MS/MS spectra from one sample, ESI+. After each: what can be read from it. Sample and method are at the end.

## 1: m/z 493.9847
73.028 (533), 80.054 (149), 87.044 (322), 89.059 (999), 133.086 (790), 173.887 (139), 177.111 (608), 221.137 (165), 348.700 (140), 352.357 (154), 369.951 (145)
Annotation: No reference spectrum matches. No formula scored well. The spectrum may be mixed. Retention time: 5.9 min. Collision energy 35.

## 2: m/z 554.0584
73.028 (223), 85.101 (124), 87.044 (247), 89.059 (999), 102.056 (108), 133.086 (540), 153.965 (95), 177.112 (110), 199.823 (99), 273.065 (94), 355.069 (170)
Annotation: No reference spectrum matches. No formula scored well. The spectrum may be mixed. Retention time: 6.0 min. Collision energy 35.

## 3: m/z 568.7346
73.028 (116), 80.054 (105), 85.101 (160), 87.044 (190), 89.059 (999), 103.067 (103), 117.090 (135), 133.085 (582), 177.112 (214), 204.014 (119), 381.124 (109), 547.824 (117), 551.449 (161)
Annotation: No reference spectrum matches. No formula scored well. The spectrum may be mixed. Retention time: 6.0 min. Collision energy 35.

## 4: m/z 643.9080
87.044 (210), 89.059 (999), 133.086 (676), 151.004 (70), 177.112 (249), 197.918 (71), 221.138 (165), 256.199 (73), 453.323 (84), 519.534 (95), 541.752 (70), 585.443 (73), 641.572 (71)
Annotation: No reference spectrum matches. No formula scored well. The spectrum may be mixed. Retention time: 5.9 min. Collision energy 35.

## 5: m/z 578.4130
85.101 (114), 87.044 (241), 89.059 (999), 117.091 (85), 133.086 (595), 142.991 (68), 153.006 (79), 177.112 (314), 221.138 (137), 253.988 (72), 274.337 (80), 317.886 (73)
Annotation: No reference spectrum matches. Candidate ion formulas, none certain: C30H61NO7P+ (89% of fragment height). The spectrum may be mixed. Retention time: 5.9 min. Collision energy 35.

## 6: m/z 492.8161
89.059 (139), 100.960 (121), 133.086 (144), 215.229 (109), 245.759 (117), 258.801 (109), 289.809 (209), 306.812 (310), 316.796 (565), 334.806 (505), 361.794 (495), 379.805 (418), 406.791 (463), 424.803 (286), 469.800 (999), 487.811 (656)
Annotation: Likely inorganic or metal-containing ion. Retention time: 5.9 min. Collision energy 35.

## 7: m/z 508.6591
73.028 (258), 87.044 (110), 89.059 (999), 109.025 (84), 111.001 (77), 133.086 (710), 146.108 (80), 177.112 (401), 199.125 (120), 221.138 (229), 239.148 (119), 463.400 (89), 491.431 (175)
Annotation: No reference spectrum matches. No formula scored well. The spectrum may be mixed. Retention time: 5.9 min. Collision energy 35.

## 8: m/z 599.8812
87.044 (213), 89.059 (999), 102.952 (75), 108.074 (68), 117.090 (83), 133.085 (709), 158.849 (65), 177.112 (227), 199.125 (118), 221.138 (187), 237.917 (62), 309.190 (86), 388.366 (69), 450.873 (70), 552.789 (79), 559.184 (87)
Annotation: Likely multiply charged ion. Another ion of the same compound would help confirm this. The spectrum may be mixed. Retention time: 6.0 min. Collision energy 35.

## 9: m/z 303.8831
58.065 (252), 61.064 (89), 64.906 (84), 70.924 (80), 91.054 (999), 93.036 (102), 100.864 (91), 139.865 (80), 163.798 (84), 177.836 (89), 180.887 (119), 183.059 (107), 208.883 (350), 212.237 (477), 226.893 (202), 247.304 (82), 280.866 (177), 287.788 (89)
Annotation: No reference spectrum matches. No formula scored well. The spectrum may be mixed. Retention time: 5.9 min. Collision energy 35.

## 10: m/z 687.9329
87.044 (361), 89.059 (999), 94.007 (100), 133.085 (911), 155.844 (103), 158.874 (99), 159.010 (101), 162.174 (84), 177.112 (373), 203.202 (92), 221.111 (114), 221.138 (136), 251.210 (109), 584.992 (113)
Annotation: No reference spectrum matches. No formula scored well. The spectrum may be mixed. Retention time: 5.9 min. Collision energy 35.

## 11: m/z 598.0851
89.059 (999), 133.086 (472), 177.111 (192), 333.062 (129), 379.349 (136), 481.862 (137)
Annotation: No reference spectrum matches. Candidate ion formulas, none certain: C27H20NO15+ (77% of fragment height). The spectrum may be mixed. Retention time: 5.9 min. Collision energy 35.

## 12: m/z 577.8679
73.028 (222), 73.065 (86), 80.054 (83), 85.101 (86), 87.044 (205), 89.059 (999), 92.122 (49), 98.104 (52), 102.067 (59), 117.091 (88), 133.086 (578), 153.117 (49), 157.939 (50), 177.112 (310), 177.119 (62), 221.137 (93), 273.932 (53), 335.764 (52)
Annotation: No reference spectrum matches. No formula scored well. The spectrum may be mixed. Retention time: 5.9 min. Collision energy 35.

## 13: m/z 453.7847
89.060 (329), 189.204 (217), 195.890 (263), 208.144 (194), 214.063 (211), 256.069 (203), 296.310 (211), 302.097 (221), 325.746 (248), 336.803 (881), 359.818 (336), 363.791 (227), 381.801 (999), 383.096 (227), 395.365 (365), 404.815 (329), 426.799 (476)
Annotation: Likely inorganic or metal-containing ion. This scan alone may not settle the call. Retention time: 5.9 min. Collision energy 35.

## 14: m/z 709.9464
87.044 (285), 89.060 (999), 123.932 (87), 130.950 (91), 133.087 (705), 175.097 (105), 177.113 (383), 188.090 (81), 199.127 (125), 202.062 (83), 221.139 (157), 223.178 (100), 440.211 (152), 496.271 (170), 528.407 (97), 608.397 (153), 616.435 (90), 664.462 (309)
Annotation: Likely multiply charged ion. Another ion of the same compound would help confirm this. The spectrum may be mixed. Retention time: 5.9 min. Collision energy 35.

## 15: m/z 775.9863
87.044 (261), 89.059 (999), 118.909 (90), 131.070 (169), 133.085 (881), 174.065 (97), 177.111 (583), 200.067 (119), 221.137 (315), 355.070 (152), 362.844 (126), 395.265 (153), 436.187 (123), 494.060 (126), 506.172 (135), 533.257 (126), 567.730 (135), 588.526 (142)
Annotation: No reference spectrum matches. No formula scored well. The spectrum may be mixed. Retention time: 5.9 min. Collision energy 35.

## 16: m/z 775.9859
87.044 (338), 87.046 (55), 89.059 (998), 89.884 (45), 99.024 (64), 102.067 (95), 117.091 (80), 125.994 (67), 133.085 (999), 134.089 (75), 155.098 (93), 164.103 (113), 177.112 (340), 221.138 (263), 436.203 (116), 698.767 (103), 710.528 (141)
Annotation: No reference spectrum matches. No formula scored well. The spectrum may be mixed. Retention time: 6.0 min. Collision energy 35.

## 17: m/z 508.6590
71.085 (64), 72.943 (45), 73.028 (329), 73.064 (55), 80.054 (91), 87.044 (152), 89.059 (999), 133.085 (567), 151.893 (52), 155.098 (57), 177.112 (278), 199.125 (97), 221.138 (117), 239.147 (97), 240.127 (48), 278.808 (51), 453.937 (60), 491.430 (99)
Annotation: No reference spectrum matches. No formula scored well. The spectrum may be mixed. Retention time: 5.9 min. Collision energy 35.

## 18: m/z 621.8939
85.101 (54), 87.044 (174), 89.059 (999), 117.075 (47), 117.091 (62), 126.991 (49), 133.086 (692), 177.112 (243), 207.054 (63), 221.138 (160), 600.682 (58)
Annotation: Likely multiply charged ion. Another ion of the same compound would help confirm this. The spectrum may be mixed. Retention time: 5.9 min. Collision energy 35.

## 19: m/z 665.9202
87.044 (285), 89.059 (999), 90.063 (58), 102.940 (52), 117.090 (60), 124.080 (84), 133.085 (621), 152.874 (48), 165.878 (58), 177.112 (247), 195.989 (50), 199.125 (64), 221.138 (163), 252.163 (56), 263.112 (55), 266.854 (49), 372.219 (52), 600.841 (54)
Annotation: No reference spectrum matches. No formula scored well. The spectrum may be mixed. Retention time: 6.0 min. Collision energy 35.

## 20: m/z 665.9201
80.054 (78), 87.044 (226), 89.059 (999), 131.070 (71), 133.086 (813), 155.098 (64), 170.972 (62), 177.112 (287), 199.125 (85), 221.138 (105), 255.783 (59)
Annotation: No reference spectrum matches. No formula scored well. The spectrum may be mixed. Retention time: 5.9 min. Collision energy 35.

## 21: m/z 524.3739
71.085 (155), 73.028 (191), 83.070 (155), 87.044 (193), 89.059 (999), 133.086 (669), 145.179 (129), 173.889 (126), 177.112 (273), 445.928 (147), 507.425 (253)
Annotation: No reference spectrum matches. No formula scored well. The spectrum may be mixed. Retention time: 6.0 min. Collision energy 35.

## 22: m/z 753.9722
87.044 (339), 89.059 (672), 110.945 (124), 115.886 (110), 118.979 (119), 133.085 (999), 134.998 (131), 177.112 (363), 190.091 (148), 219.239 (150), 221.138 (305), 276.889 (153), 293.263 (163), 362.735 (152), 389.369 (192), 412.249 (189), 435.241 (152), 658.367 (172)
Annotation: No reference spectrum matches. No formula scored well. The spectrum may be mixed. Retention time: 6.0 min. Collision energy 35.

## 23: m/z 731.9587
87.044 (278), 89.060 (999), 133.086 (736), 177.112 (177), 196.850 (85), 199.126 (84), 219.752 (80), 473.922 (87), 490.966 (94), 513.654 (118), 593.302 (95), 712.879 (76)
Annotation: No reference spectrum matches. No formula scored well. The spectrum may be mixed. Retention time: 6.0 min. Collision energy 35.

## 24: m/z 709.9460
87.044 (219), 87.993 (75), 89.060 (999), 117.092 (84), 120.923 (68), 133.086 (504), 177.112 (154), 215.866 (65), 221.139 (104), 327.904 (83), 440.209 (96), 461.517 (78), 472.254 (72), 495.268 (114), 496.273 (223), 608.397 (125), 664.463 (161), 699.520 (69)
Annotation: Likely multiply charged ion. Another ion of the same compound would help confirm this. The spectrum may be mixed. Retention time: 6.0 min. Collision energy 35.

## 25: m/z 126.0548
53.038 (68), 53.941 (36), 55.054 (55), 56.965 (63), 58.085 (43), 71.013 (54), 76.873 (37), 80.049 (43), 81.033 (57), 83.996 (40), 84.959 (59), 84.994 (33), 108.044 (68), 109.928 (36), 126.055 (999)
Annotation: Composition C6H8NO2+; not identified further. This scan alone may not settle the call. Retention time: 5.9 min. Collision energy 35.

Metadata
Mass spectrometer: Obitrap ID-X Tribrid
Run type: blank
Method: HILIC, positive ESI, metabolomics
Study: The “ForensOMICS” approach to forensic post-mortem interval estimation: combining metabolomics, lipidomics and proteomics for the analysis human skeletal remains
